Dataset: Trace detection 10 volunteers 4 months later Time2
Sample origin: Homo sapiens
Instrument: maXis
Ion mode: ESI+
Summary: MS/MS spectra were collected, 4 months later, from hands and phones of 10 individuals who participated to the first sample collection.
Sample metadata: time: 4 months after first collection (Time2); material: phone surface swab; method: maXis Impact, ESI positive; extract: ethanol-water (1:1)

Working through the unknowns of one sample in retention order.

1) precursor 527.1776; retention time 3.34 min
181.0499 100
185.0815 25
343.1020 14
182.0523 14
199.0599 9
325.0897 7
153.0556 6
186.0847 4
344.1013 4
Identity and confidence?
[M+H]+ of C24H30O13; a weak lead is COc1cc(C(=O)OCC2OC(Oc3cc(OC)c(OC)c(OC)c3)C(O)C(O)C2O)cc(OC)c1O or something close to it.
Possible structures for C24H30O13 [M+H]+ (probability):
  COc1cc(C(=O)OCC2OC(Oc3cc(OC)c(OC)c(OC)c3)C(O)C(O)C2O)cc(OC)c1O: 12%
  COc1cc(OC)c(OC2OC(COC(=O)c3cc(OC)c(O)c(OC)c3)C(O)C(O)C2O)c(OC)c1 (in silico): 4%
  other: 84%
Annotated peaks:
  153.0556 C8H9O3+
  181.0499 C9H9O4+
  185.0815 C9H13O4+
  199.0599 C9H11O5+
  325.0897 C15H17O8+
  343.1020 C15H19O9+ loss of C9H12O4

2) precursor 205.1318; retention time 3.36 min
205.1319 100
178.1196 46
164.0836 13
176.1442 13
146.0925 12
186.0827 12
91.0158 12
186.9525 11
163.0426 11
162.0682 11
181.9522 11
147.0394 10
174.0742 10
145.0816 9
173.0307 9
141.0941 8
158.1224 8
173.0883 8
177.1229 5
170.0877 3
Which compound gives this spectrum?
Tentative composition C10H18N2NaO+. Another ion of the same compound would help confirm this.

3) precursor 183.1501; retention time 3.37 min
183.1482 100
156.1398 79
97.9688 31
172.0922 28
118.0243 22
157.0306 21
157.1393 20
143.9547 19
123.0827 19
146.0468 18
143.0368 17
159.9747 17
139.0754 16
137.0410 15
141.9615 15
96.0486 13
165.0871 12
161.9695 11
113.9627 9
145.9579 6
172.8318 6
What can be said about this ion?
Tentative composition C10H19N2O+. This scan alone may not settle the call. Much of the strong signal is not assigned to this ion.

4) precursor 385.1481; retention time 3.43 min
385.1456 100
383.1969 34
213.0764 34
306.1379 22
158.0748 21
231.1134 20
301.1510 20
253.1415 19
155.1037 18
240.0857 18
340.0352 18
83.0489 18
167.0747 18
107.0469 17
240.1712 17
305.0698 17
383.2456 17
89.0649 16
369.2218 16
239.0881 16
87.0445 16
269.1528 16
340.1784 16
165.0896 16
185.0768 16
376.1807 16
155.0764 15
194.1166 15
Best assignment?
Tentative composition C16H26NaO9+. Another ion of the same compound would help confirm this.

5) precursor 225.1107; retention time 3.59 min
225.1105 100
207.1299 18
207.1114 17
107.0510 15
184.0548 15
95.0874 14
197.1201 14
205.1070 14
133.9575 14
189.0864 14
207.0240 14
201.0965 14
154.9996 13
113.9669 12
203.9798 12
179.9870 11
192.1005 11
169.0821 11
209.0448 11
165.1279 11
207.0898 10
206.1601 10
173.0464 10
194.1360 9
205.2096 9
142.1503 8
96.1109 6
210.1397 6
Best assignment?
Tentative composition C10H18NaO4+. Another ion of the same compound would help confirm this. Much of the strong signal is not assigned to this ion.

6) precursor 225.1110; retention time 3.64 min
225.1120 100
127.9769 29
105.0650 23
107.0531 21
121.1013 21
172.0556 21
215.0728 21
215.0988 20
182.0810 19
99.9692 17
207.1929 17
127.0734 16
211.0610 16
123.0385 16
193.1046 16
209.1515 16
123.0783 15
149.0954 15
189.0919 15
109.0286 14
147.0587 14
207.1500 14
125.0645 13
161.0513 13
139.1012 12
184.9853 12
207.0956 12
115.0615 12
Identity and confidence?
Tentative composition C12H17O4+. Another ion of the same compound would help confirm this. Much of the strong signal is not assigned to this ion.

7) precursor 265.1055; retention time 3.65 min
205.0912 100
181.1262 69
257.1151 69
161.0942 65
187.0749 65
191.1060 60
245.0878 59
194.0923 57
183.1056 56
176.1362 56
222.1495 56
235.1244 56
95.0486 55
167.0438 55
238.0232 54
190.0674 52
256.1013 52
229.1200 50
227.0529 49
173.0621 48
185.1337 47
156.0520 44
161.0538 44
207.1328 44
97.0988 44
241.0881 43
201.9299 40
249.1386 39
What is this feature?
Tentative composition C14H17O5+. This scan alone may not settle the call. Much of the strong signal is not assigned to this ion.

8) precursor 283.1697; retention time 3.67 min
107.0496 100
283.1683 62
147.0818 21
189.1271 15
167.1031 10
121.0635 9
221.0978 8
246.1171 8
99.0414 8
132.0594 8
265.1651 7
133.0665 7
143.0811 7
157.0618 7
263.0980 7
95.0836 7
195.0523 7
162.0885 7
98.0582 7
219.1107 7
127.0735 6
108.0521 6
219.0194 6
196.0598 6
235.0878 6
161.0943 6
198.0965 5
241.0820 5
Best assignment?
Tentative composition C19H23O2+.
Annotated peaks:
  95.0836 C7H11+ loss of C12H12O2
  107.0496 C7H7O+ loss of C12H16O
  121.0635 C8H9O+ loss of C11H14O
  127.0735 C7H11O2+ loss of C12H12
  133.0665 C9H9O+ loss of C10H14O
  147.0818 C10H11O+ loss of C9H12O
  161.0943 C11H13O+ loss of C8H10O
  189.1271 C13H17O+ loss of C6H6O
  221.0978 C16H13O+ loss of C3H10O
  283.1683 C19H23O2+ (precursor)

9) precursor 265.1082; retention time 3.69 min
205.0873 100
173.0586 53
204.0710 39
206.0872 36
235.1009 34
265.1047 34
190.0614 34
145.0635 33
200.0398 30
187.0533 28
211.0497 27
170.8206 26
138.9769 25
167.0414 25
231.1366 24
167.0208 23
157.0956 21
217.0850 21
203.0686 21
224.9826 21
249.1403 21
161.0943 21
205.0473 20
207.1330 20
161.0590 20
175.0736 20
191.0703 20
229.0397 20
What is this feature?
Tentative composition C14H17O5+. Much of the strong signal is not assigned to this ion.

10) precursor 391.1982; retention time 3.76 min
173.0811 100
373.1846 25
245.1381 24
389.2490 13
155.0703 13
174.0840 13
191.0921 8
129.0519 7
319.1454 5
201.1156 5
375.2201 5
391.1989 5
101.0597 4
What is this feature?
C18H31O9+; most likely C18H30O9 as [M+H]+. No structure assigned. This scan alone may not settle the call.
Annotated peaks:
  101.0597 C5H9O2+
  155.0703 C8H11O3+
  173.0811 C8H13O4+
  191.0921 C8H15O5+
  245.1381 C12H21O5+ loss of C6H10O4
  373.1846 C18H29O8+ loss of H2O
  391.1989 C18H31O9+ (precursor)

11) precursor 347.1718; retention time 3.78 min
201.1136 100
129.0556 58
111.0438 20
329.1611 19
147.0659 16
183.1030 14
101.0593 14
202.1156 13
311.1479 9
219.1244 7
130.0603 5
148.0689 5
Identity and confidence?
C16H27O8+; most likely C16H26O8 as [M+H]+. No structure assigned.
Possible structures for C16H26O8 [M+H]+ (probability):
  6-[4-(5-carboxypentanoyloxy)butoxy]-6-oxohexanoic acid, O=C(O)CCCCC(=O)OCCCCOC(=O)CCCCC(=O)O: 46%
  6-[3-(5-carboxypentanoyloxy)butoxy]-6-oxohexanoic acid, CC(CCOC(=O)CCCCC(=O)O)OC(=O)CCCCC(=O)O: 15%
  CC(COC(=O)CCCCC(=O)O)COC(=O)CCCCC(=O)O: 5%
  other: 34%
Annotated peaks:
  101.0593 C5H9O2+
  111.0438 C6H7O2+
  129.0556 C6H9O3+
  147.0659 C6H11O4+
  183.1030 C10H15O3+ loss of C6H12O5
  201.1136 C10H17O4+ loss of C6H10O4
  219.1244 C10H19O5+ loss of C6H8O3
  311.1479 C16H23O6+ loss of 2 H2O
  329.1611 C16H25O7+ loss of H2O

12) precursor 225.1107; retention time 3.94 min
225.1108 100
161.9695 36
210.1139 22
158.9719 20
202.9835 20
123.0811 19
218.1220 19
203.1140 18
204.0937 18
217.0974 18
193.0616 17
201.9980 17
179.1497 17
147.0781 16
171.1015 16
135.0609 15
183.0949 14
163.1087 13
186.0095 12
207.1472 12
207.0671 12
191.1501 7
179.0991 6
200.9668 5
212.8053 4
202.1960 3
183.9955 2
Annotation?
Tentative composition C10H18NaO4+. Another ion of the same compound would help confirm this. Much of the strong signal is not assigned to this ion.

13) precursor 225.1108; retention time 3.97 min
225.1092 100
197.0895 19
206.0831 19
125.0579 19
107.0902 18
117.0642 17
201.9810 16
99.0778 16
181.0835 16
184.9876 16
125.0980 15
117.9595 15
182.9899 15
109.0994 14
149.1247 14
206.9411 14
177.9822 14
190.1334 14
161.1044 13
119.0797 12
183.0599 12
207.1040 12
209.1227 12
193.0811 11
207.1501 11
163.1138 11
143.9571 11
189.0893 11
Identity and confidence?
Tentative composition C10H18NaO4+. Another ion of the same compound would help confirm this. Much of the strong signal is not assigned to this ion.

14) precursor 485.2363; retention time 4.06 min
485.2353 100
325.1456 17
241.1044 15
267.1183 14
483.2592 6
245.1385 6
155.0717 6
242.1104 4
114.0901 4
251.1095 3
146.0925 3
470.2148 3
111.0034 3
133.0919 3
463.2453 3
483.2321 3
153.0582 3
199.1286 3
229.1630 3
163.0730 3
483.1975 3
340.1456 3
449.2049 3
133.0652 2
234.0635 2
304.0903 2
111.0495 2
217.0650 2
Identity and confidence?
Tentative composition C22H38NaO10+. Another ion of the same compound would help confirm this.
Annotated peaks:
  111.0034 C3H4NaO3+
  133.0652 C9H9O+
  155.0717 C8H11O3+
  163.0730 C8H12NaO2+
  199.1286 C9H20NaO3+
  217.0650 C16H9O+
  251.1095 C10H19O7+
  267.1183 C12H20NaO5+
  325.1456 C13H25O9+ loss of C9H13NaO
  485.2353 C22H38NaO10+ (precursor)

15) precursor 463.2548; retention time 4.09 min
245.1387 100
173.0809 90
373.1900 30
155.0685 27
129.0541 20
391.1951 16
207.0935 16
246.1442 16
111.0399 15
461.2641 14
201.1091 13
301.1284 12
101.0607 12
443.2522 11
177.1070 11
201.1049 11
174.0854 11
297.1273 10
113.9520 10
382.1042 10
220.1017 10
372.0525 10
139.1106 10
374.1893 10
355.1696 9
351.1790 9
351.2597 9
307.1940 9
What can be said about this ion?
Tentatively O=C(CCCCC(=O)OCCCCOC(=O)CCC(=O)OCCCCO)OCCCCO (C22H38O10, [M+H]+).
Possible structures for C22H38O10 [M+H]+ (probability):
  O=C(CCCCC(=O)OCCCCOC(=O)CCC(=O)OCCCCO)OCCCCO: 57%
  other: 43%
Annotated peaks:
  101.0607 C5H9O2+
  129.0541 C6H9O3+
  139.1106 C9H15O+
  155.0685 C8H11O3+
  173.0809 C8H13O4+
  245.1387 C12H21O5+
  301.1284 C14H21O7+ loss of C8H18O3
  351.1790 C19H27O6+ loss of C3H12O4
  391.1951 C18H31O9+ loss of C4H8O

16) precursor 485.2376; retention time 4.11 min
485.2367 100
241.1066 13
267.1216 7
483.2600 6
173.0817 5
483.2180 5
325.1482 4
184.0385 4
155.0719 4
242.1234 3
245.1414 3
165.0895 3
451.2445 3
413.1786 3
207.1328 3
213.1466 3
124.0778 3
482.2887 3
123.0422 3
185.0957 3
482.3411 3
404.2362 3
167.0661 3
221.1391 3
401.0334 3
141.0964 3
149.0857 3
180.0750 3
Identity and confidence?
Tentative composition C22H38NaO10+. Another ion of the same compound would help confirm this.
Annotated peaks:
  155.0719 C8H11O3+
  167.0661 C7H12NaO3+
  173.0817 C8H13O4+
  185.0957 C13H13O+
  221.1391 C10H21O5+
  325.1482 C13H25O9+ loss of C9H13NaO
  485.2367 C22H38NaO10+ (precursor)

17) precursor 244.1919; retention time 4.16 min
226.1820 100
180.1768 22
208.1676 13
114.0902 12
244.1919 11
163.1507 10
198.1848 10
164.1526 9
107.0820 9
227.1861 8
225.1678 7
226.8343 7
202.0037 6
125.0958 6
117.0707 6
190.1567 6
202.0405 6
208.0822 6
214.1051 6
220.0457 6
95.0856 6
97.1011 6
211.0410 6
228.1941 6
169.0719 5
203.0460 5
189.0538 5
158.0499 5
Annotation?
[M+H]+ of C13H25NO3; a weak lead is N-Undecanoylglycine, CCCCCCCCCCC(=O)NCC(=O)O or something close to it.
Possible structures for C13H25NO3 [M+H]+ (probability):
  N-Undecanoylglycine, CCCCCCCCCCC(=O)NCC(=O)O: 43%
  other: 57%
Annotated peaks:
  95.0856 C7H11+ loss of C6H15NO3
  97.1011 C7H13+ loss of C6H13NO3
  114.0902 C6H12NO+ loss of C7H14O2
  117.0707 C9H9+ loss of C4H17NO3
  125.0958 C8H13O+ loss of C5H13NO2
  198.1848 C12H24NO+ loss of CH2O2
  208.1676 C13H22NO+ loss of 2 H2O
  226.1820 C13H24NO2+ loss of H2O
  244.1919 C13H26NO3+ (precursor)

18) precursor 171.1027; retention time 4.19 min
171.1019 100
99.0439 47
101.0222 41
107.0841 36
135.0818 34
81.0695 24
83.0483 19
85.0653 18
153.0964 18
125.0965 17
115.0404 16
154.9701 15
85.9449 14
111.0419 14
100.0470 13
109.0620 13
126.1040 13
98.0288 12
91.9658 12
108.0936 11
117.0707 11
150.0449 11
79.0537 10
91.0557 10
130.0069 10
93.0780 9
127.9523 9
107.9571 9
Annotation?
Tentative composition C9H15O3+.
Annotated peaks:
  79.0537 C6H7+ loss of C3H8O3
  81.0695 C6H9+ loss of C3H6O3
  83.0483 C5H7O+ loss of C4H8O2
  85.0653 C5H9O+ loss of C4H6O2
  91.0557 C7H7+ loss of C2H8O3
  99.0439 C5H7O2+ loss of C4H8O
  101.0222 C4H5O3+ loss of C5H10
  107.0841 C8H11+ loss of CH2O2 + H2O
  115.0404 C5H7O3+ loss of C4H8
  117.0707 C9H9+ loss of 3 H2O
  125.0965 C8H13O+ loss of CH2O2
  135.0818 C9H11O+ loss of 2 H2O
  171.1019 C9H15O3+ (precursor)

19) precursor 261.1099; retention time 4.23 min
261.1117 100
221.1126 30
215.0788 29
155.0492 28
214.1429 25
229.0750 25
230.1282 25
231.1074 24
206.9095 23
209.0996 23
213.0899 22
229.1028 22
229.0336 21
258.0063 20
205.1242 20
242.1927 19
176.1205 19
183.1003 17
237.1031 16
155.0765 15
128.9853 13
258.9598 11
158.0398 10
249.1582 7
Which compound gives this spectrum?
Tentative composition C13H18NaO4+. Another ion of the same compound would help confirm this. Much of the strong signal is not assigned to this ion.
